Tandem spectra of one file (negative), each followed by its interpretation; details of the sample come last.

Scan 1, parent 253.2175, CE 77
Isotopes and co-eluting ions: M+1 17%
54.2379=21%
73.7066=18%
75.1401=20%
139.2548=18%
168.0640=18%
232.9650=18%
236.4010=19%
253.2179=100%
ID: Composition C16H29O2-; not identified further. This scan alone may not settle the call. Much of the strong signal is not assigned to this ion. Retention 1096 s.

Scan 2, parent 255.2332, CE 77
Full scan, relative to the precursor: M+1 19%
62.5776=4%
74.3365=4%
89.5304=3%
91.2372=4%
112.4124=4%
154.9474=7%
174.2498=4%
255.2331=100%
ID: Composition C16H31O2-; not identified further. This scan alone may not settle the call. Retention 1096 s.

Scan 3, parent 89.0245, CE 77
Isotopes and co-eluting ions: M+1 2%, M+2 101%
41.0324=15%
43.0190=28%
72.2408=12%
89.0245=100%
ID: Composition C3H5O3-; not identified further. This scan alone may not settle the call. (p = 0.98). Retention 1097 s.
Assigned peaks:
- 43.0190 C2H3O- (CH2O2 lost)
- 89.0245 precursor

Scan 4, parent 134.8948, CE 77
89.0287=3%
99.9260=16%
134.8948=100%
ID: Likely inorganic or metal-containing ion. This scan alone may not settle the call. (p = 0.78) The spectrum may be mixed. Retention 1098 s.

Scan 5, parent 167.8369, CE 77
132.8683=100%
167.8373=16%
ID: Likely inorganic or metal-containing ion. This scan alone may not settle the call. (p = 0.77). Retention 1098 s.

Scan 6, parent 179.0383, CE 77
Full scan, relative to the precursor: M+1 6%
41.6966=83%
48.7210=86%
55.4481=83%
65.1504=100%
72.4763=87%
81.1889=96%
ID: Tentative composition C6H11O4S-. This scan alone may not settle the call. Much of the strong signal is not assigned to this ion. Retention 1098 s.

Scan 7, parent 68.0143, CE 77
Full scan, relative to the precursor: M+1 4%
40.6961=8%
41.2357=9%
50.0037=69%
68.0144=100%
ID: Likely formula C3H3NO ([M-H]-, ion C3H2NO-). This scan alone may not settle the call. (p = 0.85). Retention 1098 s.
Assigned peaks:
- 50.0037 C3N- (H2O lost)
- 68.0144 precursor

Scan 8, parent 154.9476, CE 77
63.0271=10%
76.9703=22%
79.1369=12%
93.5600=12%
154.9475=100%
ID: Tentative composition C2H3O4S2-. This scan alone may not settle the call. The spectrum may be mixed. Retention 1098 s.

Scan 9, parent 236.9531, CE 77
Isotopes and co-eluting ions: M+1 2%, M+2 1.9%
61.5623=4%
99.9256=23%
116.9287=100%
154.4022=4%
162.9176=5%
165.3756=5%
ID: Likely metal adduct ion. (p = 0.53). Retention 1099 s.

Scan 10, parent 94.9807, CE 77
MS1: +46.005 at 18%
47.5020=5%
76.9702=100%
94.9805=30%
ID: Composition CH3O3S-; not identified further. This scan alone may not settle the call. (p = 0.98). Retention 1099 s.
Assigned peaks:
- 76.9702 CHO2S- (H2O lost)
- 94.9805 precursor
Chance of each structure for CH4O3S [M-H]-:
- Methanesulfonic acid, CS(=O)(=O)O (0.26)
- C=S(=O)(O)O (0.06)
- hydroxymethanesulfinic acid, O=S(O)CO (0.03)
- not listed (0.65)

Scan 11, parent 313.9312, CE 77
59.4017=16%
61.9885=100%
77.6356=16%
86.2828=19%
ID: Likely inorganic or metal-containing ion. This scan alone may not settle the call. (p = 0.78). Retention 1100 s.

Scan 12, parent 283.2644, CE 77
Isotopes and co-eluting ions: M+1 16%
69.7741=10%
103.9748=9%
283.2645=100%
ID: Tentative composition C18H35O2-. This scan alone may not settle the call. Retention 1100 s.

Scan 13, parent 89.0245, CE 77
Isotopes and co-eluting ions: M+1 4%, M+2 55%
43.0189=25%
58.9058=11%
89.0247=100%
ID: Composition C3H5O3-; not identified further. This scan alone may not settle the call. (p = 0.98). Retention 1100 s.
Assigned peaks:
- 43.0189 C2H3O- (CH2O2 lost)
- 89.0247 precursor

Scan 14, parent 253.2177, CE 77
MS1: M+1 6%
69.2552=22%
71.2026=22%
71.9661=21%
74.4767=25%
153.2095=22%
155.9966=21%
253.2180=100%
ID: Composition C16H29O2-; not identified further. This scan alone may not settle the call. Much of the strong signal is not assigned to this ion. Retention 1100 s.

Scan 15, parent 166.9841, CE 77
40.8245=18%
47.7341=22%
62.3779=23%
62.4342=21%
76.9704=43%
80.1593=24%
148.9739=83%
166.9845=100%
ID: Likely inorganic or metal-containing ion. (p = 0.80). Retention 1100 s.

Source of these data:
Acquired on: Thermo Orbitrap Exploris 240
This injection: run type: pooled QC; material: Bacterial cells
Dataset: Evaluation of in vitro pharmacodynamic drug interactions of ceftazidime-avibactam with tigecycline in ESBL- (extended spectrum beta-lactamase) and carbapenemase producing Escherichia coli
